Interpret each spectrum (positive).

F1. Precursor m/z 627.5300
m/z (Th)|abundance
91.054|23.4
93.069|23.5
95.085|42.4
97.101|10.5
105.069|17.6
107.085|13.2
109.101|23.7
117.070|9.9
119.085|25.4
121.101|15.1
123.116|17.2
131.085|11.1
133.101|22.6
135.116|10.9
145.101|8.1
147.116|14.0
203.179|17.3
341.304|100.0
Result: By mass alone: 147.116 C11H15+, 145.101 C11H13+, 135.116 C10H15+, 133.101 C10H13+, 131.085 C10H11+, 123.116 C9H15+, 121.101 C9H13+, 119.085 C9H11+, 117.070 C9H9+, 109.101 C8H13+, 107.085 C8H11+, 105.069 C8H9+, 97.101 C7H13+, 95.085 C7H11+, 93.069 C7H9+, 91.054 C7H7+. Formula: undetermined. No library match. RT = 1624 s

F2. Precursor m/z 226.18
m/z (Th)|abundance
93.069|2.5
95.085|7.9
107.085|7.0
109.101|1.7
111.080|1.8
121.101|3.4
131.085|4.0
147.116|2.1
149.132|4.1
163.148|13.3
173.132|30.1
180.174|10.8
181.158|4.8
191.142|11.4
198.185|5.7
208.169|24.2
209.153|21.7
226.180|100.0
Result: By mass alone: 163.148 C12H19+, 149.132 C11H17+, 121.101 C9H13+, 109.101 C8H13+, 107.085 C8H11+, 95.085 C7H11+, 93.069 C7H9+. Formula: undetermined. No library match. RT = 1576 s

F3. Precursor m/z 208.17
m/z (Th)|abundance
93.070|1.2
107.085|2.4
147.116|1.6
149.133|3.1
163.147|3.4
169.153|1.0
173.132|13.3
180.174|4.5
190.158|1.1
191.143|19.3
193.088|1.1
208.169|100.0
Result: By mass alone: 163.147 C12H19+, 149.133 C11H17+, 147.116 C11H15+, 107.085 C8H11+, 93.070 C7H9+. Formula: undetermined. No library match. RT = 1637 s

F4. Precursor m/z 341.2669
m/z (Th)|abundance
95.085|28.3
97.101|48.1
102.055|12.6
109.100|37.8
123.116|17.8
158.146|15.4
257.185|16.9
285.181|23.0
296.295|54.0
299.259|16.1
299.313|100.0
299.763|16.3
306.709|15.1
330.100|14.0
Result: By mass alone: 123.116 C9H15+, 109.100 C8H13+, 102.055 C4H8NO2+, 97.101 C7H13+, 95.085 C7H11+. Formula: undetermined. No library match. RT = 1548 s

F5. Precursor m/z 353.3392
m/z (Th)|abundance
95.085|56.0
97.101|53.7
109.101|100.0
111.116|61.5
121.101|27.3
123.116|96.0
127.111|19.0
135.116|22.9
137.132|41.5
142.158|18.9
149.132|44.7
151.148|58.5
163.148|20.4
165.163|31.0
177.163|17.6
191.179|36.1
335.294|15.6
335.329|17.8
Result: By mass alone: 165.163 C12H21+, 151.148 C11H19+, 149.132 C11H17+, 142.158 C9H20N+, 137.132 C10H17+, 135.116 C10H15+, 127.111 C8H15O+, 123.116 C9H15+, 121.101 C9H13+, 111.116 C8H15+, 109.101 C8H13+, 97.101 C7H13+, 95.085 C7H11+. Formula: undetermined. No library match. RT = 1632 s

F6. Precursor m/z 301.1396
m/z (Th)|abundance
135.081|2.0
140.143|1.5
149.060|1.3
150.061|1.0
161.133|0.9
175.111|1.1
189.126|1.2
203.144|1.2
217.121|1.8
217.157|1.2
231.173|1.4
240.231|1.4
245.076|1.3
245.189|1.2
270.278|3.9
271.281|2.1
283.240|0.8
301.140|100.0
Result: By mass alone: 140.143 C9H18N+, 135.081 C9H11O+. Formula: undetermined. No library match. RT = 1578 s

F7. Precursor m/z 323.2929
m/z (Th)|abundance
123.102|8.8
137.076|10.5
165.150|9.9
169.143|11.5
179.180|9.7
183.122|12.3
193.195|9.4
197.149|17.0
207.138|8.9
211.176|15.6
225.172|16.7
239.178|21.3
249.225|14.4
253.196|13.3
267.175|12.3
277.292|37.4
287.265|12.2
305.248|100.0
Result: Formula: undetermined. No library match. RT = 1642 s

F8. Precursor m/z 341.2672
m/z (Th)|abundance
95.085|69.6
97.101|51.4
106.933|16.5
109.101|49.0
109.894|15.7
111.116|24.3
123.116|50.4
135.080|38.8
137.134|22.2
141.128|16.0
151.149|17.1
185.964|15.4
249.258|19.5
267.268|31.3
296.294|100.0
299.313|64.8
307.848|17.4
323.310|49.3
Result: By mass alone: 135.080 C9H11O+, 123.116 C9H15+, 111.116 C8H15+, 109.101 C8H13+, 97.101 C7H13+, 95.085 C7H11+. Formula: undetermined. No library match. RT = 1642 s

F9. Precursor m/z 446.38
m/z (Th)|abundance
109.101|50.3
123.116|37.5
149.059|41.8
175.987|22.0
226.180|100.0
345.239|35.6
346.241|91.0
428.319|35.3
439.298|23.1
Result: By mass alone: 123.116 C9H15+, 109.101 C8H13+. Formula: undetermined. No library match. RT = 1639 s

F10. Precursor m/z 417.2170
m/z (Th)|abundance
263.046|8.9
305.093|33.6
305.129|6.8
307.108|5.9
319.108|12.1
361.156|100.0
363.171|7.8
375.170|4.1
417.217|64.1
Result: Formula: undetermined. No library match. RT = 1592 s

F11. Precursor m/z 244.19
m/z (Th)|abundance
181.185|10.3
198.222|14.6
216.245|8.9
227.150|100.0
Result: Formula: undetermined. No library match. RT = 1651 s

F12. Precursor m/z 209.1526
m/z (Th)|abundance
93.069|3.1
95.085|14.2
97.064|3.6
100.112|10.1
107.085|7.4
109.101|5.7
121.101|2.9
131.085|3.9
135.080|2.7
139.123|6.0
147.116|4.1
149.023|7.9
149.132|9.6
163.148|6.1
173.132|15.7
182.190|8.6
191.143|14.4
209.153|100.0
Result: By mass alone: 163.148 C12H19+, 149.132 C11H17+, 147.116 C11H15+, 139.123 C8H15N2+, 135.080 C9H11O+, 121.101 C9H13+, 109.101 C8H13+, 107.085 C8H11+, 100.112 C6H14N+, 95.085 C7H11+, 93.069 C7H9+. Formula: undetermined. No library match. RT = 1550 s

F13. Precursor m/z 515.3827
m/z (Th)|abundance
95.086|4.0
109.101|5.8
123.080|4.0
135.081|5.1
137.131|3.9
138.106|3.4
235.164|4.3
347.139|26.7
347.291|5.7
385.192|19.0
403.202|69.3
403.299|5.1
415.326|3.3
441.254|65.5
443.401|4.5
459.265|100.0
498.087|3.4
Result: By mass alone: 135.081 C9H11O+, 109.101 C8H13+. Formula: undetermined. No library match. RT = 1609 s

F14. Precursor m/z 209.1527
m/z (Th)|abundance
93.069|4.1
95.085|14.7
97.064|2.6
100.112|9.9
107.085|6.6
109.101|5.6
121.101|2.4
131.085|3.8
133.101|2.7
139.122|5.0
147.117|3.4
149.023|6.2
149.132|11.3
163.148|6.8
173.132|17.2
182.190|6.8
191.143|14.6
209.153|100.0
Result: By mass alone: 163.148 C12H19+, 149.132 C11H17+, 147.117 C11H15+, 139.122 C8H15N2+, 133.101 C10H13+, 121.101 C9H13+, 109.101 C8H13+, 107.085 C8H11+, 100.112 C6H14N+, 95.085 C7H11+, 93.069 C7H9+. Formula: undetermined. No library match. RT = 1616 s

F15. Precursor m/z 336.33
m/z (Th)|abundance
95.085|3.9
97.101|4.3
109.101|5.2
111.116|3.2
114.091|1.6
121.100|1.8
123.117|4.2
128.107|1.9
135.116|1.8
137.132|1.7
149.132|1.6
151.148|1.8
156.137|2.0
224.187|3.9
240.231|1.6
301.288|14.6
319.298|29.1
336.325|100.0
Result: By mass alone: 135.116 C10H15+, 128.107 C7H14NO+, 123.117 C9H15+, 121.100 C9H13+, 111.116 C8H15+, 109.101 C8H13+, 97.101 C7H13+, 95.085 C7H11+. Formula: undetermined. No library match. RT = 1516 s

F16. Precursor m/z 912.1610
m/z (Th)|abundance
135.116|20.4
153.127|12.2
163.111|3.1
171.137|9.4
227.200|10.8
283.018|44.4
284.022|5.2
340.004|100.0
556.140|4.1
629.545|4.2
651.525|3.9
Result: By mass alone: 171.137 C10H19O2+, 153.127 C10H17O+, 135.116 C10H15+. Formula: undetermined. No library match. RT = 1498 s

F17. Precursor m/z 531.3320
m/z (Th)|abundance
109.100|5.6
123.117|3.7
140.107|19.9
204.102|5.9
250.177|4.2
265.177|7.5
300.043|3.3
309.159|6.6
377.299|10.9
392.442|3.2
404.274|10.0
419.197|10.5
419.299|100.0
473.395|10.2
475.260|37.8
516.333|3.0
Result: By mass alone: 140.107 C8H14NO+, 109.100 C8H13+. Formula: undetermined. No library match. RT = 1589 s

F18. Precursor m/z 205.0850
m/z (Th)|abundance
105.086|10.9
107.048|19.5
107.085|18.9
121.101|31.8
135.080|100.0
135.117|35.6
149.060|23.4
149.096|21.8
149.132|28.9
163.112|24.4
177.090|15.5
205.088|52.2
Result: By mass alone: 149.096 C10H13O+, 135.080 C9H11O+, 121.101 C9H13+, 107.085 C8H11+. Formula: undetermined. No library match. RT = 1547 s

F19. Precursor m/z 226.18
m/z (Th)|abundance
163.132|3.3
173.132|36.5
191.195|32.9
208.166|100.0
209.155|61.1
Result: Formula: undetermined. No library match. RT = 1513 s

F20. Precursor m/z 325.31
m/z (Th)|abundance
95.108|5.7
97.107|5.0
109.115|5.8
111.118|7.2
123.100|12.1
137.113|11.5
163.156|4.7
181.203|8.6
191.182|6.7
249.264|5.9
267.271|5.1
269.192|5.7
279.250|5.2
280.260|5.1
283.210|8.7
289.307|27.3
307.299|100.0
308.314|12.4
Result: Formula: undetermined. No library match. RT = 1591 s

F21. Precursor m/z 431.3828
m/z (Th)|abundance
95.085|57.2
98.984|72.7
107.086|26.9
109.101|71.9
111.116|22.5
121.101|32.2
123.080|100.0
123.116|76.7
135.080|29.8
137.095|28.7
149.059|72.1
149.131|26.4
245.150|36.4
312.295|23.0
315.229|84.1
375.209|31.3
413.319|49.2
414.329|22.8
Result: By mass alone: 149.131 C11H17+, 123.116 C9H15+, 123.080 C8H11O+, 121.101 C9H13+, 111.116 C8H15+, 109.101 C8H13+, 107.086 C8H11+, 95.085 C7H11+. Formula: undetermined. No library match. RT = 1500 s

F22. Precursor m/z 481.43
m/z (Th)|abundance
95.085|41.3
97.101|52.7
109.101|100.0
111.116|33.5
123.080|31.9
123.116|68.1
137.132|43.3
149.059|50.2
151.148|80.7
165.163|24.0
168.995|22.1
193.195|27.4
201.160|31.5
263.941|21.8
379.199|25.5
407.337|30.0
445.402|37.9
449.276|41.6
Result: By mass alone: 165.163 C12H21+, 151.148 C11H19+, 137.132 C10H17+, 123.116 C9H15+, 111.116 C8H15+, 109.101 C8H13+, 97.101 C7H13+, 95.085 C7H11+. Formula: undetermined. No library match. RT = 1559 s

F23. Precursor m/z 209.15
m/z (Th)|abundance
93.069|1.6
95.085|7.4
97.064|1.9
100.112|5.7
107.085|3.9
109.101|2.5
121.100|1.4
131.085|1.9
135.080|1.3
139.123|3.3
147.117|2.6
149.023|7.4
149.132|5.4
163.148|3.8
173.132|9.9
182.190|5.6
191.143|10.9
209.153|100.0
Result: By mass alone: 135.080 C9H11O+, 100.112 C6H14N+. Formula: undetermined. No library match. RT = 1488 s

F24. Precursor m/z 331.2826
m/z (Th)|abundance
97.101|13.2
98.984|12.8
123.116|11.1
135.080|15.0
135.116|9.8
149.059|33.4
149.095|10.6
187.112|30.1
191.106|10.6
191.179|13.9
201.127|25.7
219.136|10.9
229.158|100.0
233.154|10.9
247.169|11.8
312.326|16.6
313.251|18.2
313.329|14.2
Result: By mass alone: 123.116 C9H15+, 97.101 C7H13+. Formula: undetermined. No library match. RT = 1535 s

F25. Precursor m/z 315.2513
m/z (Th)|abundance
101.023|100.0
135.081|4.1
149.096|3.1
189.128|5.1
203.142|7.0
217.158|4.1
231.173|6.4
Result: By mass alone: 101.023 C4H5O3+. Formula: undetermined. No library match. RT = 1572 s

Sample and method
Sample origin: Homo sapiens
Instrument: LTQ Orbitrap Velos
Treatment: icMERS-CoV infection
Extract: MPLEx chloroform phase (lipids)
Time: 24 h
Material: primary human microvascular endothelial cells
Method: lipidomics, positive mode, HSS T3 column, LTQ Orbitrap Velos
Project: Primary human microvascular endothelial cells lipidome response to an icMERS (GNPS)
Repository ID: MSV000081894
